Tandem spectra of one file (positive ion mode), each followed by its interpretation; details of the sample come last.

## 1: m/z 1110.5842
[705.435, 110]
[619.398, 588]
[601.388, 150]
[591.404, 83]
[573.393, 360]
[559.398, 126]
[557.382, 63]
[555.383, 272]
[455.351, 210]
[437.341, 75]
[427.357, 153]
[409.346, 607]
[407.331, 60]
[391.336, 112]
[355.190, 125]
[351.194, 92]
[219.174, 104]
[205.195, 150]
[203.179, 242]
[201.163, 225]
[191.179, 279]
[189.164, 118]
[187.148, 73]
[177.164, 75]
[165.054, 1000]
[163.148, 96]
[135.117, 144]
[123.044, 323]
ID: By mass alone: 163.148 C12H19+, 135.117 C10H15+. Formula: undetermined. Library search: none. RT 5.8 min.

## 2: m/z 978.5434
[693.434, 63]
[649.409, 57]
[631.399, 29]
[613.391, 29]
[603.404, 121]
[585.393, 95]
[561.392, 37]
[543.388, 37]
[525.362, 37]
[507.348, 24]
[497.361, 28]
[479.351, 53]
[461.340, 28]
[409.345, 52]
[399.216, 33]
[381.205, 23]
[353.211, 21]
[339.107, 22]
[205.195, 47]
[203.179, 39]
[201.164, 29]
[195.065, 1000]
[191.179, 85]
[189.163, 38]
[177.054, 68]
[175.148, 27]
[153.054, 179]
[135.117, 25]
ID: Best ion formula, uncertain: C51H80NO17+. Estimated probability 0.67. RT 5.7 min.
Peak assignments: 153.054: C8H9O3+; 177.054: C10H9O3+; 191.179: C14H23+; 195.065: C10H11O4+; 205.195: C15H25+; 479.351: C32H47O3+; 585.393: C39H53O4+; 603.404: C39H55O5+; 649.409: C40H57O7+; 693.434: C42H61O8+

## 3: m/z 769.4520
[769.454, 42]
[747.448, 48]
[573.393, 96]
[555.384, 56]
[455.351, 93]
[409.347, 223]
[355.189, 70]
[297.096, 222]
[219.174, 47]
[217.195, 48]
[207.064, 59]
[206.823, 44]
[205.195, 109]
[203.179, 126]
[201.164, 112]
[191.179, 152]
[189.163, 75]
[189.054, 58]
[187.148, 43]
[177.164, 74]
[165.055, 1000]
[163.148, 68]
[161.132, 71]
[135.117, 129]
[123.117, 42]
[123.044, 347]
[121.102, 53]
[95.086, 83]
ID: Best ion formula, uncertain: C44H65O11+. Estimated probability 0.82. RT 5.8 min.
Peak assignments: 95.086: C7H11+; 121.102: C9H13+; 123.044: C7H7O2+; 123.117: C9H15+; 135.117: C10H15+; 161.132: C12H17+; 163.148: C12H19+; 165.055: C9H9O3+; 177.164: C13H21+; 187.148: C14H19+; 189.054: C11H9O3+; 189.163: C14H21+; 191.179: C14H23+; 201.164: C15H21+; 203.179: C15H23+; 205.195: C15H25+; 217.195: C16H25+; 219.174: C15H23O+; 297.096: C14H17O7+; 409.347: C29H45O+; 455.351: C30H47O3+; 555.384: C38H51O3+; 573.393: C38H53O4+; 769.454: C44H65O11+ (precursor)

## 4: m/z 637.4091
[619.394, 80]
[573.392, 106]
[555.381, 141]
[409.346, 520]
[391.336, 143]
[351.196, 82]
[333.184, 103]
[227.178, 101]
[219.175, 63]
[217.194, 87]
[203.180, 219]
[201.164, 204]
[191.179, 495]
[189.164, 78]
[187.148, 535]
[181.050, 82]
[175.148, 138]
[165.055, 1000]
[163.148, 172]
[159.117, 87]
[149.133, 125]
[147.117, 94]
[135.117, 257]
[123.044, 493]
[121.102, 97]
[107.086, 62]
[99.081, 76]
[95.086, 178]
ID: Best ion formula, uncertain: C39H57O7+. Likely class: Prenol lipids. Estimated probability 0.84. RT 5.8 min.
Peak assignments: 95.086: C7H11+; 99.081: C6H11O+; 107.086: C8H11+; 121.102: C9H13+; 123.044: C7H7O2+; 135.117: C10H15+; 147.117: C11H15+; 149.133: C11H17+; 159.117: C12H15+; 163.148: C12H19+; 165.055: C9H9O3+; 175.148: C13H19+; 181.050: C9H9O4+; 187.148: C14H19+; 189.164: C14H21+; 191.179: C14H23+; 201.164: C15H21+; 203.180: C15H23+; 219.175: C15H23O+; 333.184: C23H25O2+; 351.196: C23H27O3+; 391.336: C29H43+; 409.346: C29H45O+; 573.392: C38H53O4+ (loss of CH2O2 + H2O)

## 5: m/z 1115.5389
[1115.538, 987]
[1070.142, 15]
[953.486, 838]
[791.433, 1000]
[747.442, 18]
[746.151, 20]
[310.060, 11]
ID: Best ion formula, uncertain: C53H88KO22+. Another ion of the same compound would help confirm this. Estimated probability 0.62. RT 5.8 min.
Peak assignments: 791.433: C41H68KO12+; 953.486: C47H78KO17+; 1115.538: C53H88KO22+ (precursor)

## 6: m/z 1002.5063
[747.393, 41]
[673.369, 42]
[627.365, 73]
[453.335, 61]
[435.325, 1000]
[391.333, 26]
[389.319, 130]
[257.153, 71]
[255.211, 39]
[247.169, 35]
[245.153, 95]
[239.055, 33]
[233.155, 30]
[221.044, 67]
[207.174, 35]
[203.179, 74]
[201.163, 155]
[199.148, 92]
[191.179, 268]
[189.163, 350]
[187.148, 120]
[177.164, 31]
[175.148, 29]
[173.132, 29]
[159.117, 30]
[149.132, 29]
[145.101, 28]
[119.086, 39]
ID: Best ion formula, uncertain: C52H76NO18+. Another ion of the same compound would help confirm this. Estimated probability 0.67. RT 5.6 min.
Peak assignments: 187.148: C14H19+; 189.163: C14H21+; 191.179: C14H23+; 199.148: C15H19+; 201.163: C15H21+; 203.179: C15H23+; 221.044: C11H9O5+; 245.153: C16H21O2+; 257.153: C17H21O2+; 435.325: C30H43O2+; 747.393: C40H59O13+

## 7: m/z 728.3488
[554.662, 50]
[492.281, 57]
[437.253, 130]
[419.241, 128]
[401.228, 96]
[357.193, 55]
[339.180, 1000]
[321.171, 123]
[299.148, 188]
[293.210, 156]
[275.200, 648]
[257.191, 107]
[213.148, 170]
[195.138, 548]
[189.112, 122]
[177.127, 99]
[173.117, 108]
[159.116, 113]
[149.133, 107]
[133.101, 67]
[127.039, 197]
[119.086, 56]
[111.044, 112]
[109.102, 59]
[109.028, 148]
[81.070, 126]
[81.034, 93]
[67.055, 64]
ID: Ranked ion formulas (unconfirmed): C35H54NO15+, score 0.71. If right, neutral C35H50O15, [M+NH4]+. If C35H54NO15+: peaks explained: 492.281 C23H42NO10+, 437.253 C24H37O7+, 419.241 C24H35O6+, 339.180 C18H27O6+, 321.171 C18H25O5+, 299.148 C15H23O6+, 293.210 C18H29O3+, 275.200 C18H27O2+, 257.191 C18H25O+, 213.148 C12H21O3+, 195.138 C12H19O2+, 189.112 C9H17O4+, 177.127 C12H17O+, 173.117 C9H17O3+, 159.116 C12H15+, 149.133 C11H17+, 133.101 C10H13+, 127.039 C6H7O3+, 119.086 C9H11+, 111.044 C6H7O2+, 109.102 C8H13+, 109.028 C6H5O2+, 81.070 C6H9+, 81.034 C5H5O+, 67.055 C5H7+. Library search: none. RT 5.6 min.

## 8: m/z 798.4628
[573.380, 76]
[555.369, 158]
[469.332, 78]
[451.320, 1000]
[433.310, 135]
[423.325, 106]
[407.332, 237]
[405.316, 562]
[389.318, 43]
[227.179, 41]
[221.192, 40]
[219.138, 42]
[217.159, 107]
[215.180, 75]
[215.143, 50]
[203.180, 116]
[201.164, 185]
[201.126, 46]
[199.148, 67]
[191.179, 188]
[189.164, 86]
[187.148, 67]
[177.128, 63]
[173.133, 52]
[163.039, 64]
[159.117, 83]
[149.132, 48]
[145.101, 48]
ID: C41H68NO14+; most likely C41H64O14 as [M+NH4]+. No structure assigned. Estimated probability 0.83. RT 5.6 min.
Peak assignments: 145.101: C11H13+; 149.132: C11H17+; 159.117: C12H15+; 163.039: C9H7O3+; 173.133: C13H17+; 177.128: C12H17O+; 187.148: C14H19+; 189.164: C14H21+; 191.179: C14H23+; 199.148: C15H19+; 201.164: C15H21+; 203.180: C15H23+; 215.143: C15H19O+; 215.180: C16H23+; 217.159: C15H21O+; 219.138: C14H19O2+; 227.179: C17H23+; 405.316: C29H41O+; 407.332: C29H43O+; 423.325: C29H43O2+; 433.310: C30H41O2+; 451.320: C30H43O3+; 469.332: C30H45O4+; 555.369: C34H51O6+; 573.380: C34H53O7+

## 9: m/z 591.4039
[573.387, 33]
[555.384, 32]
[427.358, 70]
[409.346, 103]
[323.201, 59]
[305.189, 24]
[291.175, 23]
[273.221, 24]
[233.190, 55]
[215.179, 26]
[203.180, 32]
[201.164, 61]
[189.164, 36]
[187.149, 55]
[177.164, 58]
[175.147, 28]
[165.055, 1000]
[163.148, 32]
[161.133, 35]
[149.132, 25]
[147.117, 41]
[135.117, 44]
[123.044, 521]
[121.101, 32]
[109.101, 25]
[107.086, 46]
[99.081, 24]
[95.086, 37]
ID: Best ion formula, uncertain: C38H55O5+. Estimated probability 0.84. RT 5.8 min.
Peak assignments: 107.086: C8H11+; 123.044: C7H7O2+; 135.117: C10H15+; 147.117: C11H15+; 165.055: C9H9O3+; 177.164: C13H21+; 187.149: C14H19+; 201.164: C15H21+; 233.190: C16H25O+; 323.201: C22H27O2+; 409.346: C29H45O+; 427.358: C29H47O2+

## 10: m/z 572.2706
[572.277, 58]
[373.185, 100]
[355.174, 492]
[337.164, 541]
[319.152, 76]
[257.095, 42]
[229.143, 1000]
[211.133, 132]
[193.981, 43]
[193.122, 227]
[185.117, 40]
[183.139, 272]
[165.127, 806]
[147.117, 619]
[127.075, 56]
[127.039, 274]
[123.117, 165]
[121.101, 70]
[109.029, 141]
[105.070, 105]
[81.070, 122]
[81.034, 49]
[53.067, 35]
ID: Ranked ion formulas (unconfirmed): C27H42NO12+, score 0.84. If right, neutral C27H38O12, [M+NH4]+. If C27H42NO12+: assigned ions: 373.185 C18H29O8+, 355.174 C18H27O7+, 337.164 C18H25O6+, 229.143 C12H21O4+, 211.133 C12H19O3+, 193.122 C12H17O2+, 183.139 C11H19O2+, 165.127 C11H17O+, 147.117 C11H15+, 127.075 C7H11O2+, 127.039 C6H7O3+, 123.117 C9H15+, 121.101 C9H13+, 109.029 C6H5O2+, 105.070 C8H9+, 81.070 C6H9+, 81.034 C5H5O+. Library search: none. RT 5.7 min.

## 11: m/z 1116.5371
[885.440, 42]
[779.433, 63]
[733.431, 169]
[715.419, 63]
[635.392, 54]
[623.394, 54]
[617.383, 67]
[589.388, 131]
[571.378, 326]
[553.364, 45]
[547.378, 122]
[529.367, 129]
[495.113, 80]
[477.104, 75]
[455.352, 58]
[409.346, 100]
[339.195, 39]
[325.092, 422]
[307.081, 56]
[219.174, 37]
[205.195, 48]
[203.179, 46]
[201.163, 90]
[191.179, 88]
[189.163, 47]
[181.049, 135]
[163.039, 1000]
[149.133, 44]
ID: Best ion formula, uncertain: C52H87KNO22+. Another ion of the same compound would help confirm this. Estimated probability 0.54. RT 5.6 min.
Peak assignments: 149.133: C11H17+; 163.039: C9H7O3+; 181.049: C9H9O4+; 191.179: C14H23+; 201.163: C15H21+; 203.179: C15H23+; 205.195: C15H25+; 307.081: C15H15O7+; 617.383: C34H58KO7+; 635.392: C34H60KO8+; 715.419: C39H64KO9+; 733.431: C39H66KO10+; 779.433: C40H68KO12+

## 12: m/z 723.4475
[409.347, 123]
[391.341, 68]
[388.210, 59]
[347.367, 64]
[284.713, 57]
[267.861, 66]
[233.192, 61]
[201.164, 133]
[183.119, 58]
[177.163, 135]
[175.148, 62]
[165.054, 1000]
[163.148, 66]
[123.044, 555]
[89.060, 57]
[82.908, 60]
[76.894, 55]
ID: Ranked ion formulas (unconfirmed): C43H63O9+, score 0.57. If right, neutral C43H62O9, [M+H]+. If C43H63O9+: fragments: 409.347 C29H45O+, 391.341 C22H47O5+, 347.367 C25H47+, 201.164 C15H21+, 177.163 C13H21+, 175.148 C13H19+, 165.054 C9H9O3+, 163.148 C12H19+, 123.044 C7H7O2+. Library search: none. RT 6.1 min.

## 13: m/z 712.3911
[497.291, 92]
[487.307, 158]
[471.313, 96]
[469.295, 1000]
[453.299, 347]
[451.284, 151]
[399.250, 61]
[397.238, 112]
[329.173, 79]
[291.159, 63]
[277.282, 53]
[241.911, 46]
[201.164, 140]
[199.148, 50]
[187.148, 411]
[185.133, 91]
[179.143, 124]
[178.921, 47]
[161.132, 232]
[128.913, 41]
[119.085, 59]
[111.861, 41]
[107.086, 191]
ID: Best ion formula, uncertain: C36H58NO13+. Estimated probability 0.81. RT 5.7 min.
Peak assignments: 107.086: C8H11+; 119.085: C9H11+; 161.132: C12H17+; 179.143: C12H19O+; 185.133: C14H17+; 187.148: C14H19+; 199.148: C15H19+; 201.164: C15H21+; 291.159: C17H23O4+; 397.238: C25H33O4+; 453.299: C29H41O4+; 469.295: C29H41O5+; 471.313: C29H43O5+; 487.307: C29H43O6+

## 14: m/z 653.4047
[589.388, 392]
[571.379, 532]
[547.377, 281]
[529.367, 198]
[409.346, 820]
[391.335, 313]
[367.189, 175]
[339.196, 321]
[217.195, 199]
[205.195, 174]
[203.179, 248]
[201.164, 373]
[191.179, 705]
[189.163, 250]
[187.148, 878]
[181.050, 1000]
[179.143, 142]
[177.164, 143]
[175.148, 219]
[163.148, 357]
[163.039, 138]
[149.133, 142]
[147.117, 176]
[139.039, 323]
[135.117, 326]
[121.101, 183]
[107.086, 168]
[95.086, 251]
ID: Best ion formula, uncertain: C39H57O8+. Estimated probability 0.83. RT 5.6 min.
Peak assignments: 95.086: C7H11+; 107.086: C8H11+; 121.101: C9H13+; 135.117: C10H15+; 139.039: C7H7O3+; 147.117: C11H15+; 149.133: C11H17+; 163.039: C9H7O3+; 163.148: C12H19+; 175.148: C13H19+; 177.164: C13H21+; 179.143: C12H19O+; 181.050: C9H9O4+; 187.148: C14H19+; 189.163: C14H21+; 191.179: C14H23+; 201.164: C15H21+; 203.179: C15H23+; 205.195: C15H25+; 217.195: C16H25+; 339.196: C22H27O3+; 367.189: C23H27O4+; 391.335: C29H43+; 409.346: C29H45O+; 529.367: C36H49O3+; 547.377: C36H51O4+; 571.379: C38H51O4+ (loss of CH6O4); 589.388: C38H53O5+ (loss of CH2O2 + H2O)

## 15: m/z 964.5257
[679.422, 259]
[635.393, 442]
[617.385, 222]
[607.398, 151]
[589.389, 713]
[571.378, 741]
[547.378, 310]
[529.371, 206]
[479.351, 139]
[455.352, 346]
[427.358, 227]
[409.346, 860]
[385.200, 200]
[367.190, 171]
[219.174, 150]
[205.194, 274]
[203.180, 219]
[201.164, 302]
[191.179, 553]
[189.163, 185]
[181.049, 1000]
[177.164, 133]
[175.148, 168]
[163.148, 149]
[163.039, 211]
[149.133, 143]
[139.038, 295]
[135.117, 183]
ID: C50H78NO17+; most likely C50H74O17 as [M+NH4]+. No structure assigned. Estimated probability 0.79. RT 5.6 min.
Peak assignments: 135.117: C10H15+; 139.038: C7H7O3+; 149.133: C11H17+; 163.039: C9H7O3+; 163.148: C12H19+; 175.148: C13H19+; 177.164: C13H21+; 181.049: C9H9O4+; 189.163: C14H21+; 191.179: C14H23+; 201.164: C15H21+; 203.180: C15H23+; 205.194: C15H25+; 219.174: C15H23O+; 367.190: C23H27O4+; 385.200: C23H29O5+; 409.346: C29H45O+; 427.358: C29H47O2+; 455.352: C30H47O3+; 479.351: C32H47O3+; 547.378: C36H51O4+; 571.378: C38H51O4+; 589.389: C38H53O5+; 607.398: C38H55O6+; 617.385: C39H53O6+; 635.393: C39H55O7+; 679.422: C41H59O8+

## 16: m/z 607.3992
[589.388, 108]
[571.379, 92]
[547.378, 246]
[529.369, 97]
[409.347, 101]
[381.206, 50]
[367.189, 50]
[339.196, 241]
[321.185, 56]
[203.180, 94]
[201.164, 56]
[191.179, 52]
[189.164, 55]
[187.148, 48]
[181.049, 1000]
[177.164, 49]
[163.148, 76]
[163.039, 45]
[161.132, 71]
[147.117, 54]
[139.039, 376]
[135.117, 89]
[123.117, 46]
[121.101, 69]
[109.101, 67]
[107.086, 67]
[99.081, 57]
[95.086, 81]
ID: C38H55O6+; most likely C38H54O6 as [M+H]+. No structure assigned. Estimated probability 0.83. RT 5.6 min.
Peak assignments: 95.086: C7H11+; 99.081: C6H11O+; 107.086: C8H11+; 109.101: C8H13+; 121.101: C9H13+; 123.117: C9H15+; 135.117: C10H15+; 139.039: C7H7O3+; 147.117: C11H15+; 161.132: C12H17+; 163.039: C9H7O3+; 163.148: C12H19+; 177.164: C13H21+; 181.049: C9H9O4+; 187.148: C14H19+; 189.164: C14H21+; 191.179: C14H23+; 201.164: C15H21+; 203.180: C15H23+; 321.185: C22H25O2+; 339.196: C22H27O3+; 381.206: C24H29O4+; 409.347: C29H45O+; 529.369: C36H49O3+ (loss of C2H6O3); 547.378: C36H51O4+ (loss of C2H4O2); 571.379: C38H51O4+ (loss of 2 H2O); 589.388: C38H53O5+ (loss of H2O)

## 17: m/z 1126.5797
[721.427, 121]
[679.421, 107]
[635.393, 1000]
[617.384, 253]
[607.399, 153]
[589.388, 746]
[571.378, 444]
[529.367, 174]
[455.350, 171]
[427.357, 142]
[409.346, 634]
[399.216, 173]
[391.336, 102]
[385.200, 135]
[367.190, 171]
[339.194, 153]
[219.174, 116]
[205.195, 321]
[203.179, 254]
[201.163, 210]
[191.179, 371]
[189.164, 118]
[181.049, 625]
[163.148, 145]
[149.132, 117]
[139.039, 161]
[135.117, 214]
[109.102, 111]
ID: C56H88NO22+; most likely C28H42O11 as [2M+NH4]+. No structure assigned. Another ion of the same compound would help confirm this. Estimated probability 0.76. RT 5.6 min.
Peak assignments: 109.102: C8H13+; 135.117: C10H15+; 139.039: C7H7O3+; 149.132: C11H17+; 163.148: C12H19+; 181.049: C9H9O4+; 189.164: C14H21+; 191.179: C14H23+; 201.163: C15H21+; 203.179: C15H23+; 205.195: C15H25+; 219.174: C15H23O+; 367.190: C23H27O4+; 385.200: C23H29O5+; 391.336: C29H43+; 399.216: C24H31O5+; 409.346: C29H45O+; 427.357: C29H47O2+; 635.393: C39H55O7+; 679.421: C41H59O8+; 721.427: C35H63NO14+•

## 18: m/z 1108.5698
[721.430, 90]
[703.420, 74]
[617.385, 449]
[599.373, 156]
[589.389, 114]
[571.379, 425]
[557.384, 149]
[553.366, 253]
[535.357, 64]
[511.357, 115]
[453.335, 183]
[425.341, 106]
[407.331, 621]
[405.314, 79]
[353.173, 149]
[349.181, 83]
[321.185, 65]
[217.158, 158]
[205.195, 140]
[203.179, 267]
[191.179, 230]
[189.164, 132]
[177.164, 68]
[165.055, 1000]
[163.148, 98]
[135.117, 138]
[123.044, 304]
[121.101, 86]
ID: Best ion formula, uncertain: C56H86NO21+. Likely class: Prenol lipids. Estimated probability 0.61. RT 5.8 min.
Peak assignments: 121.101: C9H13+; 123.044: C7H7O2+; 135.117: C10H15+; 163.148: C12H19+; 165.055: C9H9O3+; 177.164: C13H21+; 189.164: C14H21+; 191.179: C14H23+; 203.179: C15H23+; 205.195: C15H25+; 217.158: C15H21O+; 321.185: C22H25O2+; 349.181: C23H25O3+; 407.331: C29H43O+; 425.341: C29H45O2+; 453.335: C30H45O3+; 511.357: C36H47O2+; 617.385: C39H53O6+; 703.420: C43H59O8+; 721.430: C43H61O9+

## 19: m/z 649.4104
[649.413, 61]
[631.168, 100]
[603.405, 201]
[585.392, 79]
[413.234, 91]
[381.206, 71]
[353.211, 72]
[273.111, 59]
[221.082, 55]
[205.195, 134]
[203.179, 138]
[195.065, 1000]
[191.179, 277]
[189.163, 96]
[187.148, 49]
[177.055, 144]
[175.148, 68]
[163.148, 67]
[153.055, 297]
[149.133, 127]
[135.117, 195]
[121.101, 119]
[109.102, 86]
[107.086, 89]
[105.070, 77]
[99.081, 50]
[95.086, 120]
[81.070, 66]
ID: Best ion formula, uncertain: C40H57O7+. Likely class: Prenol lipids. Estimated probability 0.83. RT 5.7 min.
Peak assignments: 81.070: C6H9+; 95.086: C7H11+; 99.081: C6H11O+; 105.070: C8H9+; 107.086: C8H11+; 109.102: C8H13+; 121.101: C9H13+; 135.117: C10H15+; 149.133: C11H17+; 153.055: C8H9O3+; 163.148: C12H19+; 175.148: C13H19+; 177.055: C10H9O3+; 187.148: C14H19+; 191.179: C14H23+; 195.065: C10H11O4+; 203.179: C15H23+; 205.195: C15H25+; 221.082: C12H13O4+; 273.111: C16H17O4+; 353.211: C23H29O3+; 381.206: C24H29O4+; 413.234: C25H33O5+; 585.392: C39H53O4+ (loss of CH2O2 + H2O); 603.405: C39H55O5+ (loss of CH2O2); 649.413: C40H57O7+ (precursor)

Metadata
Sample origin: Sanguisorba minor
Instrument: Orbitrap Fusion
Setting: botanical garden, adult live plants
Material: leaf
Title: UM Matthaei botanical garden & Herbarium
Tags: Plant peptides
